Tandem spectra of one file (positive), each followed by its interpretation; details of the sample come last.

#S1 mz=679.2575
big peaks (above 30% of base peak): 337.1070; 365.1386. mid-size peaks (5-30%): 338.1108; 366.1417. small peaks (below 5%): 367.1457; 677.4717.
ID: Tentative formulas, best first: C33H43O15+ (score 0.29, explains 95%). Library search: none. Elutes at 9.2 min.

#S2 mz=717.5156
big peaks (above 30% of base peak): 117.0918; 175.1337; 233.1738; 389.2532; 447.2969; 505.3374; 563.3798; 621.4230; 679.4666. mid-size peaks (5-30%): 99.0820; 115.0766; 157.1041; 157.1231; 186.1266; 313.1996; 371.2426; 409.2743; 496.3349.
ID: Fragments with one fitting formula: 115.0766 C6H11O2+, 99.0820 C6H11O+. No formula scored well. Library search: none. Elutes at 9.2 min.

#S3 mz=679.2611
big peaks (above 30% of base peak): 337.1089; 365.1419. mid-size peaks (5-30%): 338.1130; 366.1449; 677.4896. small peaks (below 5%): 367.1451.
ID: Tentative formulas, best first: C33H43O15+ (score 0.38, explains 93%). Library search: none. Elutes at 8.1 min.

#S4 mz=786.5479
big peaks (above 30% of base peak): 786.5468 [precursor]. small peaks (below 5%): 117.0915 [C6H13O2+]; 157.1046; 157.1212 [C9H17O2+]; 175.1333 [C9H19O3+]; 184.0760 [C12H10NO+]; 186.1241 [C11H17NNa+]; 233.1759 [C12H25O4+]; 331.2117; 337.1063; 389.2535; 447.2976; 505.3390; 563.3846; 621.4231; 622.4296 [C37H62NNaO3P+]; 679.4655; 737.5046.
ID: Probably PC O-36:6, C44H78NO7P, as [M+Na]+. Another ion of the same compound would help confirm this. Elutes at 9.6 min.

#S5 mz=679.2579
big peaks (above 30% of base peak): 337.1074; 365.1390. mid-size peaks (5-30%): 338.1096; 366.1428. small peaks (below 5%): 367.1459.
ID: Tentative formulas, best first: C33H43O15+ (score 0.30, explains 96%); C31H44NaO15+ (score 0.11, explains 96%). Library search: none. Elutes at 9.2 min.

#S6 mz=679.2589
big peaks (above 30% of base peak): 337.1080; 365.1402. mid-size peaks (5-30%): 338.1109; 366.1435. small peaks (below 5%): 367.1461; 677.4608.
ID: Tentative formulas, best first: C33H43O15+ (score 0.33, explains 91%); C31H44NaO15+ (score 0.10, explains 91%). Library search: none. Elutes at 8.6 min.

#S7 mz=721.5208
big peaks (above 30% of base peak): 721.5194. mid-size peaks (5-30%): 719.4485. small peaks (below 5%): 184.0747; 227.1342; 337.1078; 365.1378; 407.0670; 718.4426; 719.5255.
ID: Best ion formula, uncertain: C40H74NaO9+. Another ion of the same compound would help confirm this. Elutes at 7.8 min.

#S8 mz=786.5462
big peaks (above 30% of base peak): 786.5466 [precursor]. small peaks (below 5%): 99.0813 [C6H11O+]; 115.0772; 117.0911 [C6H13O2+]; 157.1043; 157.1223 [C9H17O2+]; 175.1342; 184.0730; 186.1245 [C11H17NNa+]; 233.1752 [C12H25O4+]; 389.2520; 447.2950 [C25H45NaO3P+]; 448.2968; 505.3367; 563.3815; 621.4238; 679.4641; 737.5044.
ID: Probably PC O-36:6, C44H78NO7P, as [M+Na]+. Another ion of the same compound would help confirm this. Elutes at 9.6 min.

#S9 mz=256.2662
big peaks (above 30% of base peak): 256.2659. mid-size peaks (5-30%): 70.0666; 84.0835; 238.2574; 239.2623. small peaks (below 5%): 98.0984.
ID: Composition C16H34NO+; not identified further. This scan alone may not settle the call. Elutes at 8.7 min.

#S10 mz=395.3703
big peaks (above 30% of base peak): 133.1015 [C10H13+]; 145.1023 [C11H13+]; 147.1190; 159.1179 [C12H15+]; 395.3697 [precursor]. mid-size peaks (5-30%): 81.0722; 95.0878; 105.0714 [C8H9+]; 117.0720; 119.0871 [C9H11+]; 123.1189; 131.0852 [C10H11+]; 135.1188; 149.1353; 161.1317 [C12H17+]; 173.1336 [C13H17+]; 185.1325 [C14H17+]; 199.1503.
ID: Likely formula C29H50O2 ([M+H-2H2O]+, ion C29H47+). Likely class: Steroids and steroid derivatives. Elutes at 9.2 min.

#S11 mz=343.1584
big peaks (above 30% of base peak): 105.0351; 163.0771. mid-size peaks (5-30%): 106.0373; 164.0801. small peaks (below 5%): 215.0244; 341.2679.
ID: Best ion formula, uncertain: C20H23O5+. This scan alone may not settle the call. Much of the strong signal is not assigned to this ion. Elutes at 8.2 min.

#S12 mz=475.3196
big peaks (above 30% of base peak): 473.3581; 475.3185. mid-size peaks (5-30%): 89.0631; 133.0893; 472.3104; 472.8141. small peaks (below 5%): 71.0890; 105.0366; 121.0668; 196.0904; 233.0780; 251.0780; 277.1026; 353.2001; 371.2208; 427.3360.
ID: Best ion formula, uncertain: C27H43N2O5+. The call may need more than this one scan. Much of the strong signal is not assigned to this ion. Elutes at 7.2 min.

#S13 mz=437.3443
big peaks (above 30% of base peak): 437.3453. mid-size peaks (5-30%): 107.0877; 287.2366 [C20H31O+]. small peaks (below 5%): 95.0871 [C7H11+]; 133.1012 [C10H13+]; 135.1192; 137.1310 [C10H17+]; 149.0965 [C10H13O+]; 163.1118 [C11H15O+]; 173.1322 [C13H17+]; 189.1689; 191.1824; 201.1626 [C15H21+]; 233.1919 [C16H25O+]; 235.1677 [C15H23O2+]; 241.1943 [C18H25+]; 419.3342 [C30H43O+ loss of H2O]; 423.3690.
ID: Composition C30H45O2+; not identified further. Likely class: Prenol lipids. This scan alone may not settle the call. Elutes at 8.9 min.

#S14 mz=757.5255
big peaks (above 30% of base peak): 757.5256 [precursor]. mid-size peaks (5-30%): 184.0742. small peaks (below 5%): 117.0920 [C6H13O2+]; 157.1041; 175.1349; 186.1254; 233.1759; 337.1134; 389.2531; 445.2391 [C19H39N2NaO6P+]; 447.2955; 505.3416; 563.3826; 564.3824; 621.4147; 679.4678; 737.5091; 738.5062.
ID: Best ion formula, uncertain: C42H75N2NaO6P+. Another ion of the same compound would help confirm this. Elutes at 9.4 min.

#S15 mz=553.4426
big peaks (above 30% of base peak): 89.0627; 133.0882; 177.1157. mid-size peaks (5-30%): 71.0888; 85.1036; 117.0937; 134.0921; 178.1190; 183.2159; 239.1546 [C16H19N2+]; 283.1826; 318.2086; 340.2247; 362.2341; 371.2403 [C15H35N2O8+]; 504.3340; 519.3162; 551.3628.
ID: Best ion formula, uncertain: C28H61N2O8+. Another ion of the same compound would help confirm this. Elutes at 7.5 min.

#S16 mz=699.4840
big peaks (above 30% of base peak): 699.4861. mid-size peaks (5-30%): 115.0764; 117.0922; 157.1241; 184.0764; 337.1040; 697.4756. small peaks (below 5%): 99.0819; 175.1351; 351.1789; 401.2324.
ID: A weak lead: PC 30:4, C38H68NO8P, [M+H]+. The selected precursor is its M+1 isotope peak. Elutes at 9.1 min.

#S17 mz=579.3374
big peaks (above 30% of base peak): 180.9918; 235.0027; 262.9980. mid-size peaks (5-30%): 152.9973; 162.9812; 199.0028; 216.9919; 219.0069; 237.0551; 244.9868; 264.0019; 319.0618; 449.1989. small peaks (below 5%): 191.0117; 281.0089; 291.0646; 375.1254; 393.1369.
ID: Best ion formula, uncertain: C28H52O10P+. This scan alone may not settle the call. Elutes at 8.2 min.

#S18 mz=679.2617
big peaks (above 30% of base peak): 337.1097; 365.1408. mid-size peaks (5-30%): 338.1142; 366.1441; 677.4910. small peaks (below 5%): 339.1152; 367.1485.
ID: Tentative formulas, best first: C33H43O15+ (score 0.28, explains 91%). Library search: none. Elutes at 8.1 min.

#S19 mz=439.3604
big peaks (above 30% of base peak): 439.3605 [precursor]. mid-size peaks (5-30%): 95.0875; 109.1021 [C8H13+]; 137.1336 [C10H17+]; 149.1310 [C11H17+]. small peaks (below 5%): 95.0495 [C6H7O+]; 97.1046; 121.1034; 123.1175 [C9H15+]; 133.1019 [C10H13+]; 149.0960 [C10H13O+]; 165.1279 [C11H17O+]; 177.1243; 205.1655; 233.1537 [C15H21O2+]; 233.1920 [C16H25O+]; 301.2267; 423.3642.
ID: Best ion formula, uncertain: C30H47O2+. Elutes at 9.1 min.

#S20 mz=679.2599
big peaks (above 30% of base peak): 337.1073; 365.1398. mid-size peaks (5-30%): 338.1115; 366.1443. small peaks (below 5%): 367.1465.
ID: Tentative formulas, best first: C33H43O15+ (score 0.33, explains 86%). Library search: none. Elutes at 8.7 min.

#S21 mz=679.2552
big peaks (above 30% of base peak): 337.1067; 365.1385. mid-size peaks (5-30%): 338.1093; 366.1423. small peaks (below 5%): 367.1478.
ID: Tentative formulas, best first: C40H39O10+ (score 0.17, explains 100%). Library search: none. Elutes at 9.7 min.

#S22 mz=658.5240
big peaks (above 30% of base peak): 89.0626; 133.0884; 177.1154; 658.5239 [precursor]. mid-size peaks (5-30%): 85.1039; 113.1351; 117.0934; 127.1504; 134.0930; 183.2145; 221.1428; 227.2418; 271.2668; 315.2957; 355.2894; 459.2883 [C24H43O8+]; 641.4966 [C37H69O8+ loss of NH3]; 642.5015.
ID: Best ion formula, uncertain: C37H72NO8+. The call may need more than this one scan. Elutes at 7.4 min.

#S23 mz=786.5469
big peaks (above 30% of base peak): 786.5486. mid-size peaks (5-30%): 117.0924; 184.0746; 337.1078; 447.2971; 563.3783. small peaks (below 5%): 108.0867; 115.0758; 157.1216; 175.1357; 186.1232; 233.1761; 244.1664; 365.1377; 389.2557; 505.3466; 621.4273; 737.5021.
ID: Fragments with one fitting formula: 117.0924 C6H13O2+. No formula scored well. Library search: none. Elutes at 9.5 min.

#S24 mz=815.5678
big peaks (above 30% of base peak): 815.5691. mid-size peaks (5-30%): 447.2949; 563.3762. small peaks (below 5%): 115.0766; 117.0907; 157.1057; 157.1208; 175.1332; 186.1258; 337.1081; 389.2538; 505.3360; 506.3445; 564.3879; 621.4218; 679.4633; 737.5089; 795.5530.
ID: Mass differences fit HF to 795.5530. Fragments with one fitting formula: 115.0766 C6H11O2+. No formula scored well. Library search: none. Elutes at 9.8 min.

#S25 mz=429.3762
big peaks (above 30% of base peak): 429.3752 [precursor]. mid-size peaks (5-30%): 81.0715 [C6H9+]; 95.0860 [C7H11+]; 147.1184; 157.1030; 159.1175 [C12H15+]; 161.0972 [C11H13O+]; 161.1335 [C12H17+]; 175.1120 [C12H15O+]; 393.3553; 411.3652 [C29H47O+ loss of H2O]; 412.3663. small peaks (below 5%): 105.0721; 109.1017 [C8H13+]; 135.1169 [C10H15+]; 145.1054; 173.1328 [C13H17+]; 229.1596 [C16H21O+].
ID: Tentatively CCC(CCC(C)C1CCC2C3C(=O)C=C4CC(O)CCC4(C)C3CCC12C)C(C)C or a related isomer (C29H48O2, [M+H]+). Likely class: Steroids and steroid derivatives. Elutes at 9.4 min.
Candidates for C29H48O2 [M+H]+, with the chance of each: 0.24 CCC(CCC(C)C1CCC2C3C(=O)C=C4CC(O)CCC4(C)C3CCC12C)C(C)C | 0.10 6alpha-hydroxystigmast-4-en-3-one, CCC(CCC(C)C1CCC2C3CC(O)C4=CC(=O)CCC4(C)C3CCC12C)C(C)C | 0.05 CCC(CCC(C)C1CCC2C3C(C=O)=C4CC(O)CCC4(C)C3CCC12C)C(C)C | 0.61 not listed

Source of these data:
Sample origin: Homo sapiens
Instrument: maXis
Preparation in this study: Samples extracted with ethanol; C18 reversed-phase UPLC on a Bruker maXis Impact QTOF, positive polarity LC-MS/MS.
Clinical group: healthy late preterm infant
Method: C18 RP-UPLC maXis Impact positive mode
Material: oral cavity swab
